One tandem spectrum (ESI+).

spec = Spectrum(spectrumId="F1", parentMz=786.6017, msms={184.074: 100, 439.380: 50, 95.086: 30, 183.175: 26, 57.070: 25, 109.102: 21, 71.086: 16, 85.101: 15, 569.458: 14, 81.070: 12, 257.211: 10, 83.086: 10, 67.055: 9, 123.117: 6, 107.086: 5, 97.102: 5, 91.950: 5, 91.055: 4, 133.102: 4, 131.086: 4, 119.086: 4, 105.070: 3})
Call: Tentatively the lipid PS O-38:1 (C44H86NO9P, [M+H-H2O]+). The spectrum may be mixed. tR 17.9 min. CE 27.5.
Assigned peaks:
  m/z 569.458 C30H66O7P+
  m/z 439.380 C27H51O4+
  m/z 257.211 C15H29O3+
  m/z 184.074 C5H15NO4P+
  m/z 183.175 C12H23O+
  m/z 123.117 C9H15+
  m/z 109.102 C8H13+
  m/z 107.086 C8H11+
  m/z 97.102 C7H13+
  m/z 95.086 C7H11+
  m/z 91.055 C7H7+
  m/z 85.101 C6H13+
  m/z 83.086 C6H11+
  m/z 81.070 C6H9+
  m/z 71.086 C5H11+
  m/z 67.055 C5H7+
  m/z 57.070 C4H9+

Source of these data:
Organism: Mus musculus
Instrument: Thermo Q Exactive Orbitrap
Study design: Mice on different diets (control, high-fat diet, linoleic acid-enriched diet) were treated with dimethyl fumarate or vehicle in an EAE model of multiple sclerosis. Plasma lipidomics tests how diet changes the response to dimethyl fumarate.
Medium: linoleic acid-enriched diet
Material: blood plasma
Treatment: vehicle
This injection: diet: LA; sample source: Plasma
Title: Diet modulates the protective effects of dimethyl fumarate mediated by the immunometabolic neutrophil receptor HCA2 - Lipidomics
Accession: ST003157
